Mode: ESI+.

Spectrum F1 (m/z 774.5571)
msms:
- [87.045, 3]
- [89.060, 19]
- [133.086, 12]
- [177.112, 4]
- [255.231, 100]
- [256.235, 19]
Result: Likely CCCCCCCCCCCCCC(=O)OCCOCCOCCOCCOCCOCCOCCOCCOCCOCCOCCOCCO or a close isomer (C38H76O14, [M+NH4]+). Confidence 0.71. tR 336 s.
Candidates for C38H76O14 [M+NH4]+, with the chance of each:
  0.71 CCCCCCCCCCCCCC(=O)OCCOCCOCCOCCOCCOCCOCCOCCOCCOCCOCCOCCO
  0.29 other
Peak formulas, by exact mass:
  89.060 C4H9O2+
  255.231 C16H31O2+

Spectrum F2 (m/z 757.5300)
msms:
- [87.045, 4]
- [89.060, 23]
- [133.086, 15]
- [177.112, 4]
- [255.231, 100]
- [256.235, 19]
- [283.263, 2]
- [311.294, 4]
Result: Likely CCCCCCCCCCCCCC(=O)OCCOCCOCCOCCOCCOCCOCCOCCOCCOCCOCCOCCO or a close isomer (C38H76O14, [M+H]+). Confidence 0.73. tR 336 s.
Candidates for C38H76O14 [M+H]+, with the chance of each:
  0.73 CCCCCCCCCCCCCC(=O)OCCOCCOCCOCCOCCOCCOCCOCCOCCOCCOCCOCCO
  0.27 other
Peak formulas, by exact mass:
  87.045 C4H7O2+
  89.060 C4H9O2+
  255.231 C16H31O2+
  311.294 C20H39O2+

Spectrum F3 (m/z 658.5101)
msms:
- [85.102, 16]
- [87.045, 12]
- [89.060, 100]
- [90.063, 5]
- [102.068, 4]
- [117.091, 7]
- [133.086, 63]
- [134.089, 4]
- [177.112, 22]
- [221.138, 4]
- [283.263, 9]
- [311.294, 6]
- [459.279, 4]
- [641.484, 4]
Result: Tentatively C13-Alcohol-10-ethoxylate, CCCCCCCCCCCCCOCCOCCOCCOCCOCCOCCOCCOCCOCCOCCO or a related isomer (C33H68O11, [M+NH4]+). Confidence 0.52. tR 336 s.
Candidates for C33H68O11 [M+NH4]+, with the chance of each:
  0.41 C13-Alcohol-10-ethoxylate, CCCCCCCCCCCCCOCCOCCOCCOCCOCCOCCOCCOCCOCCOCCO
  0.05 CC(C)CCCCCCCCCCOCCOCCOCCOCCOCCOCCOCCOCCOCCOCCO
  0.54 other
Peak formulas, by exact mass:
  85.102 C6H13+
  87.045 C4H7O2+
  89.060 C4H9O2+
  117.091 C6H13O2+
  177.112 C8H17O4+
  221.138 C10H21O5+
  283.263 C18H35O2+
  311.294 C20H39O2+
  641.484 C33H69O11+

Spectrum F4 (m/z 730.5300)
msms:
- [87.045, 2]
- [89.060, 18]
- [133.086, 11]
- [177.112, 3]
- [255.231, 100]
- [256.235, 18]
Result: Likely CCCCCCCCCCCCCC(=O)OCCOCCOCCOCCOCCOCCOCCOCCOCCOCCOCCO or a close isomer (C36H72O13, [M+NH4]+). Class: Fatty Acyls. Confidence 0.74. tR 336 s.
Candidates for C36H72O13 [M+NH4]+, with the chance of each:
  0.74 CCCCCCCCCCCCCC(=O)OCCOCCOCCOCCOCCOCCOCCOCCOCCOCCOCCO
  0.26 other
Peak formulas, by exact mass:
  89.060 C4H9O2+
  255.231 C16H31O2+

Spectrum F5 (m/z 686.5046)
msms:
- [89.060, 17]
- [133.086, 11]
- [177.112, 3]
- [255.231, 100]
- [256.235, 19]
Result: Tentatively CCCCCCCCCCCCCC(=O)OCCOCCOCCOCCOCCOCCOCCOCCOCCOCCO or a related isomer (C34H68O12, [M+NH4]+). Class: Fatty Acyls. Confidence 0.63. tR 337 s.
Candidates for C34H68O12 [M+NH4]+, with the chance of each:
  0.63 CCCCCCCCCCCCCC(=O)OCCOCCOCCOCCOCCOCCOCCOCCOCCOCCO
  0.37 other
Peak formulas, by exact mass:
  89.060 C4H9O2+
  255.231 C16H31O2+

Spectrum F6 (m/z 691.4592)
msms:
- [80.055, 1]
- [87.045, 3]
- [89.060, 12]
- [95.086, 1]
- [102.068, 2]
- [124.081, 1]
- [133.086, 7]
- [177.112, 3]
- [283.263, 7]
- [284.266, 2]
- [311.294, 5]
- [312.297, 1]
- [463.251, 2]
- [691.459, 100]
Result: Tentative composition C34H68NaO12+. This ion alone may not settle the call. Confidence 0.71. tR 337 s.
Peak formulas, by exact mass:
  87.045 C4H7O2+
  89.060 C4H9O2+
  95.086 C7H11+
  177.112 C8H17O4+
  283.263 C18H35O2+
  311.294 C20H39O2+
  463.251 C20H40NaO10+
  691.459 precursor

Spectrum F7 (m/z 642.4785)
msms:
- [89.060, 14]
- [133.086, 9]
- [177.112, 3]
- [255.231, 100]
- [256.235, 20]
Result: Tentatively CCCCCCCCCCCCCC(=O)OCCOCCOCCOCCOCCOCCOCCOCCOCCO or a related isomer (C32H64O11, [M+NH4]+). Class: Fatty Acyls. Confidence 0.69. tR 337 s.
Candidates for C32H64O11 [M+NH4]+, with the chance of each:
  0.69 CCCCCCCCCCCCCC(=O)OCCOCCOCCOCCOCCOCCOCCOCCOCCO
  0.31 other
Peak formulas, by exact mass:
  89.060 C4H9O2+
  255.231 C16H31O2+

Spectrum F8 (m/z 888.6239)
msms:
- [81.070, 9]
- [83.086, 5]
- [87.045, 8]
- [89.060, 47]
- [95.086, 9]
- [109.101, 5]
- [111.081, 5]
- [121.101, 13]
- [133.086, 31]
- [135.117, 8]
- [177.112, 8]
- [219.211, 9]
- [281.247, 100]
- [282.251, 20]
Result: Tentative composition C44H90NO16+. This ion alone may not settle the call. Confidence 0.83. tR 338 s.
Peak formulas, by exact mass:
  81.070 C6H9+
  83.086 C6H11+
  87.045 C4H7O2+
  89.060 C4H9O2+
  95.086 C7H11+
  109.101 C8H13+
  111.081 C7H11O+
  121.101 C9H13+
  135.117 C10H15+
  177.112 C8H17O4+
  219.211 C16H27+
  281.247 C18H33O2+

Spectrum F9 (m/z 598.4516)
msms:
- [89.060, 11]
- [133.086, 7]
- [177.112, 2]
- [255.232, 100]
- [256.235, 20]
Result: Likely CCCCCCCCCCCCCC(=O)OCCOCCOCCOCCOCCOCCOCCOCCO or a close isomer (C30H60O10, [M+NH4]+). Class: Fatty Acyls. Confidence 0.74. tR 338 s.
Candidates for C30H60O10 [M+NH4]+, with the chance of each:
  0.74 CCCCCCCCCCCCCC(=O)OCCOCCOCCOCCOCCOCCOCCOCCO
  0.26 other
Peak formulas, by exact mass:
  89.060 C4H9O2+
  255.232 C16H31O2+

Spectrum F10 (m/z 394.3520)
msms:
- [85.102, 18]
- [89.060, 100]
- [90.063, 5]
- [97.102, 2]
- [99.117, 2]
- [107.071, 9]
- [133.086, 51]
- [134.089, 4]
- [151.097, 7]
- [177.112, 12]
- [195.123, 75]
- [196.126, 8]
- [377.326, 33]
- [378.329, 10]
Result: Ion C21H48NO5+, likely [M+NH4]+ of C21H44O5; structure open. Class: Organooxygen compounds. This scan alone may not settle the call. Confidence 0.91. tR 339 s.
Candidates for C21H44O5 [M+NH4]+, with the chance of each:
  0.19 2-[2-[2-(2-tridecoxyethoxy)ethoxy]ethoxy]ethanol, CCCCCCCCCCCCCOCCOCCOCCOCCO
  0.81 other
Peak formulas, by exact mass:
  85.102 C6H13+
  107.071 C4H11O3+
  151.097 C6H15O4+
  195.123 C8H19O5+
  377.326 C21H45O5+

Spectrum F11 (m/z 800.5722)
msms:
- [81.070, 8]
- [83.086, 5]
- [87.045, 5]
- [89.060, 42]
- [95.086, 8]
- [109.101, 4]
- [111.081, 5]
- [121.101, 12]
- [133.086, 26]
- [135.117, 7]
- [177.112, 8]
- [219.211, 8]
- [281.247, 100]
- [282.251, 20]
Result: Ion C40H82NO14+, likely [M+NH4]+ of C40H78O14; structure open. Class: Fatty Acyls. Confidence 0.87. tR 339 s.
Candidates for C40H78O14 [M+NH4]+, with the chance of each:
  0.13 CCCCCCC=CCCCCCCCC(=O)OCCOCCOCCOCCOCCOCCOCCOCCOCCOCCOCCOCCO (in silico)
  0.04 CCCCCCC(O)CC=CCCCCCCCC(=O)OCCOCCOCCOCCOCCOCCOCCOCCOCCOCCOCCO (in silico)
  0.83 other
Peak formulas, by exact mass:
  81.070 C6H9+
  83.086 C6H11+
  87.045 C4H7O2+
  89.060 C4H9O2+
  95.086 C7H11+
  109.101 C8H13+
  111.081 C7H11O+
  121.101 C9H13+
  135.117 C10H15+
  177.112 C8H17O4+
  219.211 C16H27+
  281.247 C18H33O2+

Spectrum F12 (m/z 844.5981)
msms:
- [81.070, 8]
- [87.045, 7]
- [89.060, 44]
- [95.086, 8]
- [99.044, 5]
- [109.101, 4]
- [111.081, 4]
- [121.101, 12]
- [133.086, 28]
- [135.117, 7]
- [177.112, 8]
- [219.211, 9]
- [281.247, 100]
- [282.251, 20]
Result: Tentative composition C42H86NO15+. Confidence 0.69. tR 339 s.
Candidates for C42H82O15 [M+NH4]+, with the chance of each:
  0.13 CCCCCCC=CCCCCCCCC(=O)OCCOCCOCCOCCOCCOCCOCCOCCOCCOCCOCCOCCOCCO (in silico)
  0.87 other
Peak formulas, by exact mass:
  81.070 C6H9+
  87.045 C4H7O2+
  89.060 C4H9O2+
  95.086 C7H11+
  99.044 C5H7O2+
  109.101 C8H13+
  111.081 C7H11O+
  121.101 C9H13+
  135.117 C10H15+
  177.112 C8H17O4+
  219.211 C16H27+
  281.247 C18H33O2+

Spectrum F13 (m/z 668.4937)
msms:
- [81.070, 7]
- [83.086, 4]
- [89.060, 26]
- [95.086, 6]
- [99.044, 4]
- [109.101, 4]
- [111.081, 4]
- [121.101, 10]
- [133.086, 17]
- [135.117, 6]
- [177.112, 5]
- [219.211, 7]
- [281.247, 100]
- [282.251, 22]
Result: Ion C34H70NO11+, likely [M+NH4]+ of C34H66O11; structure open. Confidence 0.78. tR 340 s.
Candidates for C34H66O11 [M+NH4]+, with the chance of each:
  0.20 CCCCCCC=CCCCCCCCC(=O)OCCOCCOCCOCCOCCOCCOCCOCCOCCO (in silico)
  0.80 other
Peak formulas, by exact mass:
  81.070 C6H9+
  89.060 C4H9O2+
  95.086 C7H11+
  111.081 C7H11O+
  121.101 C9H13+
  135.117 C10H15+
  177.112 C8H17O4+
  219.211 C16H27+
  281.247 C18H33O2+

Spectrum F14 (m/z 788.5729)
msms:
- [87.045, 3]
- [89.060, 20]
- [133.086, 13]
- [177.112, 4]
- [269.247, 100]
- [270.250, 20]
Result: Tentative composition C39H82NO14+. Confidence 0.51. tR 341 s.
Candidates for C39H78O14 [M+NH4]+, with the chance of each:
  0.47 CCCCCCCCCCCCCCC(=O)OCCOCCOCCOCCOCCOCCOCCOCCOCCOCCOCCOCCO
  0.53 other
Peak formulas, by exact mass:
  89.060 C4H9O2+
  177.112 C8H17O4+
  269.247 C17H33O2+

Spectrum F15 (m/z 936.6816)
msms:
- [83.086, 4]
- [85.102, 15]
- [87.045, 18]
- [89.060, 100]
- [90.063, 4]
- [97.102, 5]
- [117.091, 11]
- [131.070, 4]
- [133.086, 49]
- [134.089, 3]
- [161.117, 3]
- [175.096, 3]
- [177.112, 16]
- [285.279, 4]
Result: Tentatively CCCCCCCCCCCCCCOCCOCCOCCOCCOCCOCCOCCOCCOCCOCCOCCOCCOCCOCCOCCOCCO or a related isomer (C46H94O17, [M+NH4]+). Confidence 0.52. tR 341 s.
Candidates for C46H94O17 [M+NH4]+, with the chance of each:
  0.41 CCCCCCCCCCCCCCOCCOCCOCCOCCOCCOCCOCCOCCOCCOCCOCCOCCOCCOCCOCCOCCO
  0.59 other
Peak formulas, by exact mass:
  85.102 C6H13+
  87.045 C4H7O2+
  89.060 C4H9O2+
  97.102 C7H13+
  117.091 C6H13O2+
  131.070 C6H11O3+
  177.112 C8H17O4+
  285.279 C18H37O2+

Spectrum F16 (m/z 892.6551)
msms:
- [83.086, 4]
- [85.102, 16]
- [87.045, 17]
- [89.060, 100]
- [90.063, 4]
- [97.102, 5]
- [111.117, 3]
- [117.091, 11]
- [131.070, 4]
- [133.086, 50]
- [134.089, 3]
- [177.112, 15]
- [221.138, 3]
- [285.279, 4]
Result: Tentatively CCCCCCCCCCCCCCOCCOCCOCCOCCOCCOCCOCCOCCOCCOCCOCCOCCOCCOCCOCCO or a related isomer (C44H90O16, [M+NH4]+). Confidence 0.52. tR 342 s.
Candidates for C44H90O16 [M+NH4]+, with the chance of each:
  0.33 CCCCCCCCCCCCCCOCCOCCOCCOCCOCCOCCOCCOCCOCCOCCOCCOCCOCCOCCOCCO
  0.67 other
Peak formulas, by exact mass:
  85.102 C6H13+
  87.045 C4H7O2+
  89.060 C4H9O2+
  97.102 C7H13+
  117.091 C6H13O2+
  131.070 C6H11O3+
  177.112 C8H17O4+
  285.279 C18H37O2+

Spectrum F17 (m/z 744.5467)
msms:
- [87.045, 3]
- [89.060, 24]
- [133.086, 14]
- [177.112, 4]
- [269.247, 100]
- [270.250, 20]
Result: Ion C37H78NO13+, likely [M+NH4]+ of C37H74O13; structure open. Confidence 0.89. tR 342 s.
Candidates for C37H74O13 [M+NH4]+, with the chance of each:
  0.19 CCCCCCCCCCCCCCC(=O)OCCOCCOCCOCCOCCOCCOCCOCCOCCOCCOCCO (in silico)
  0.81 other
Peak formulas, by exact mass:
  89.060 C4H9O2+
  177.112 C8H17O4+
  269.247 C17H33O2+

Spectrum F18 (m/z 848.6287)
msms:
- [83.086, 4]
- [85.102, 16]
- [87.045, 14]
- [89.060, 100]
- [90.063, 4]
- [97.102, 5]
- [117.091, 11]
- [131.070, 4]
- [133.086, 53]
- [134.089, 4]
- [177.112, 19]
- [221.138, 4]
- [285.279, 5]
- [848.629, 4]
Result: Ion C42H90NO15+, likely [M+NH4]+ of C42H86O15; structure open. Class: Organooxygen compounds. Confidence 0.78. tR 342 s.
Candidates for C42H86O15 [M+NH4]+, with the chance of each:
  0.47 CCCCCCCCCCCCCCOCCOCCOCCOCCOCCOCCOCCOCCOCCOCCOCCOCCOCCOCCO
  0.53 other
Peak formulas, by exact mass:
  83.086 C6H11+
  85.102 C6H13+
  87.045 C4H7O2+
  89.060 C4H9O2+
  97.102 C7H13+
  117.091 C6H13O2+
  131.070 C6H11O3+
  177.112 C8H17O4+
  285.279 C18H37O2+
  848.629 precursor

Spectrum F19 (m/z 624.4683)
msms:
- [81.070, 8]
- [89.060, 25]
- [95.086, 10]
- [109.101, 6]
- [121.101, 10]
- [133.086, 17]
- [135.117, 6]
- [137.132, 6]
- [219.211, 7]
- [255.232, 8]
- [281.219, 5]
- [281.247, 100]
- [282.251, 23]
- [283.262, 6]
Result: Ion C32H66NO10+, likely [M+NH4]+ of C32H62O10; structure open. Confidence 0.80. tR 343 s.
Candidates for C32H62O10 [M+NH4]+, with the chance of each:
  0.20 CCCCCCC=CCCCCCCCC(=O)OCCOCCOCCOCCOCCOCCOCCOCCO (in silico)
  0.80 other
Peak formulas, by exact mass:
  81.070 C6H9+
  89.060 C4H9O2+
  95.086 C7H11+
  109.101 C8H13+
  121.101 C9H13+
  135.117 C10H15+
  137.132 C10H17+
  219.211 C16H27+
  255.232 C16H31O2+
  281.247 C18H33O2+
  283.262 C18H35O2+

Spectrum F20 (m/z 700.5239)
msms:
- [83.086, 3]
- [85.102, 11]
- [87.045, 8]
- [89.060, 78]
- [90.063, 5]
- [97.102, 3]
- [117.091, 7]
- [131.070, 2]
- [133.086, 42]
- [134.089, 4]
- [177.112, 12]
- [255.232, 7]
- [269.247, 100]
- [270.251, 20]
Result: Ion C35H74NO12+, likely [M+NH4]+ of C35H70O12; structure open. Confidence 0.89. tR 343 s.
Candidates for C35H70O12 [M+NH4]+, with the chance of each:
  0.16 CCCCCCCCCCCCCCC(=O)OCCOCCOCCOCCOCCOCCOCCOCCOCCOCCO (in silico)
  0.03 CC(C)CCCCCCCCCCCC(=O)OCCOCCOCCOCCOCCOCCOCCOCCOCCOCCO (in silico)
  0.81 other
Peak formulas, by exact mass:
  85.102 C6H13+
  87.045 C4H7O2+
  89.060 C4H9O2+
  117.091 C6H13O2+
  177.112 C8H17O4+
  255.232 C16H31O2+
  269.247 C17H33O2+

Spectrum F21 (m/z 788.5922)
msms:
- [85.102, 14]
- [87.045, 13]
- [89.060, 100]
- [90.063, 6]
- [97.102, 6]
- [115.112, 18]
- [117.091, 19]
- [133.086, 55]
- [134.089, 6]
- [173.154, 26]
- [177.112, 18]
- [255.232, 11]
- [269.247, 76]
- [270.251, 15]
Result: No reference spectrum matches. No formula scored well. Low-mass fragments fit 117.091 C6H13O2+, 97.102 C7H13+, 89.060 C4H9O2+, 87.045 C4H7O2+, 85.102 C6H13+. Possible markers: 89.060 (polyethylene glycol unit). tR 344 s.

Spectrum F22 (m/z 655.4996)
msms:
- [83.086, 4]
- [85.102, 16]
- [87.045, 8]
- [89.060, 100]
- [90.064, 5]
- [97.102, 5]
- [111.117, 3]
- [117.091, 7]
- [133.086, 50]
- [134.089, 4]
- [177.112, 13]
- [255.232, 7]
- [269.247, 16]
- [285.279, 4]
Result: Tentative composition C34H71O11+. This ion alone may not settle the call. Confidence 0.67. tR 344 s.
Peak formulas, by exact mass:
  85.102 C6H13+
  87.045 C4H7O2+
  89.060 C4H9O2+
  97.102 C7H13+
  117.091 C6H13O2+
  177.112 C8H17O4+
  255.232 C16H31O2+
  269.247 C17H33O2+

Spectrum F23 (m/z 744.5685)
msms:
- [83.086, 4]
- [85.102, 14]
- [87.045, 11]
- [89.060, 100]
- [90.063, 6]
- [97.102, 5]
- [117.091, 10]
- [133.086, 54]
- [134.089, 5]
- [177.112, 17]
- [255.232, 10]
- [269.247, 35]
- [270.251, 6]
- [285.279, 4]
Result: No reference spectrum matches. No formula scored well. Low-mass fragments fit 89.060 C4H9O2+, 87.045 C4H7O2+, 85.102 C6H13+. Possible markers: 89.060 (polyethylene glycol unit). tR 344 s.

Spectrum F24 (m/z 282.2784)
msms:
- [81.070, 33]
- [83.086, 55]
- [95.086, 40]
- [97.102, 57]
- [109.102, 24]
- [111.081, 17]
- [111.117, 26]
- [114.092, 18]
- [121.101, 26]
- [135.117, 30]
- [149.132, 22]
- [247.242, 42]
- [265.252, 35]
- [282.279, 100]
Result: A weak lead: FA 18:1 amide, C18H35NO, [M+H]+. Confidence 0.64. tR 345 s.
Peak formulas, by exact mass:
  81.070 C6H9+
  83.086 C6H11+
  95.086 C7H11+
  97.102 C7H13+
  109.102 C8H13+
  111.081 C7H11O+
  111.117 C8H15+
  114.092 C6H12NO+
  121.101 C9H13+
  135.117 C10H15+
  149.132 C11H17+
  247.242 C18H31+
  265.252 C18H33O+
  282.279 precursor

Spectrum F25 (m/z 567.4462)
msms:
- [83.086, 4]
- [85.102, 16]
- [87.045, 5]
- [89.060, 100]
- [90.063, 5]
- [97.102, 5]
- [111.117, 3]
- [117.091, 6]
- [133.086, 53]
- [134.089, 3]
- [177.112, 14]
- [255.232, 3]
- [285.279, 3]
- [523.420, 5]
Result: Tentatively CCCCCCCCCCCCCCOCCOCCOCCOCCOCCOCCOCCOCCO or a related isomer (C30H62O9, [M+H]+). Class: Organooxygen compounds. Confidence 0.50. tR 345 s.
Candidates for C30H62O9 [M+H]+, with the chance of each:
  0.50 CCCCCCCCCCCCCCOCCOCCOCCOCCOCCOCCOCCOCCO
  0.50 other
Peak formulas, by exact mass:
  85.102 C6H13+
  87.045 C4H7O2+
  89.060 C4H9O2+
  97.102 C7H13+
  117.091 C6H13O2+
  177.112 C8H17O4+
  523.420 C28H59O8+

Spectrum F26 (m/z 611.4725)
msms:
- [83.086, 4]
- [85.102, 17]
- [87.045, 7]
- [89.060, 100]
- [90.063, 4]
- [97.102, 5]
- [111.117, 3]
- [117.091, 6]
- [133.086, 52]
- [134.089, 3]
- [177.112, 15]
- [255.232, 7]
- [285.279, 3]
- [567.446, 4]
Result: Tentative composition C32H67O10+. This ion alone may not settle the call. Confidence 0.76. tR 345 s.
Peak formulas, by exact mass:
  85.102 C6H13+
  87.045 C4H7O2+
  89.060 C4H9O2+
  97.102 C7H13+
  117.091 C6H13O2+
  177.112 C8H17O4+
  255.232 C16H31O2+
  567.446 C30H63O9+

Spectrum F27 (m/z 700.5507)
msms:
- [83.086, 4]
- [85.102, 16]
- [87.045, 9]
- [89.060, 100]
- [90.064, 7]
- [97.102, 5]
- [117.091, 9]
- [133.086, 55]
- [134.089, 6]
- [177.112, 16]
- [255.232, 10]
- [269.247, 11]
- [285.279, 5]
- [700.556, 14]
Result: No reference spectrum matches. No formula scored well. Low-mass fragments fit 117.091 C6H13O2+, 89.060 C4H9O2+, 87.045 C4H7O2+, 85.102 C6H13+. Possible markers: 89.060 (polyethylene glycol unit). tR 345 s.

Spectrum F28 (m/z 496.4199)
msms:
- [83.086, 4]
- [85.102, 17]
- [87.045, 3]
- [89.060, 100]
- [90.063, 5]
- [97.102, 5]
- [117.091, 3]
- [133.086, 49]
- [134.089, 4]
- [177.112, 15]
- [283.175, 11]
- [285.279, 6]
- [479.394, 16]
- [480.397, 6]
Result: Tentatively 3,6,9,12,15,18-Hexaoxadotriacontan-1-ol, CCCCCCCCCCCCCCOCCOCCOCCOCCOCCOCCO or a related isomer (C26H54O7, [M+NH4]+). Class: Organooxygen compounds. Confidence 0.59. tR 346 s.
Candidates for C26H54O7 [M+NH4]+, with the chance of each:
  0.59 3,6,9,12,15,18-Hexaoxadotriacontan-1-ol, CCCCCCCCCCCCCCOCCOCCOCCOCCOCCOCCO
  0.41 other
Peak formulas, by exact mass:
  85.102 C6H13+
  97.102 C7H13+
  283.175 C12H27O7+
  479.394 C26H55O7+

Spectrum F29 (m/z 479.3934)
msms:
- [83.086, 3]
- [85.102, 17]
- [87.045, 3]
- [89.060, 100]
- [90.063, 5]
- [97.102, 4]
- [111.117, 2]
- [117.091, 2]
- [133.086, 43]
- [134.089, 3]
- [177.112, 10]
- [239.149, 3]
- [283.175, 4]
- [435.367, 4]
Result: Tentatively 3,6,9,12,15,18-Hexaoxadotriacontan-1-ol, CCCCCCCCCCCCCCOCCOCCOCCOCCOCCOCCO or a related isomer (C26H54O7, [M+H]+). Class: Organooxygen compounds. Confidence 0.57. tR 346 s.
Candidates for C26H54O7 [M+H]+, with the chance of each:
  0.57 3,6,9,12,15,18-Hexaoxadotriacontan-1-ol, CCCCCCCCCCCCCCOCCOCCOCCOCCOCCOCCO
  0.43 other
Peak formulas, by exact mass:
  85.102 C6H13+
  97.102 C7H13+
  435.367 C24H51O6+

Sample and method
Listed for the study as a whole: Homo sapiens, environmental samples
Mass spectrometer: Orbitrap (Q-Exactive)
Preparation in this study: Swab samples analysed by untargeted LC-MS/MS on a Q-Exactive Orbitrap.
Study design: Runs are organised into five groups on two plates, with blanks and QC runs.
Sample metadata: material: swab
MassIVE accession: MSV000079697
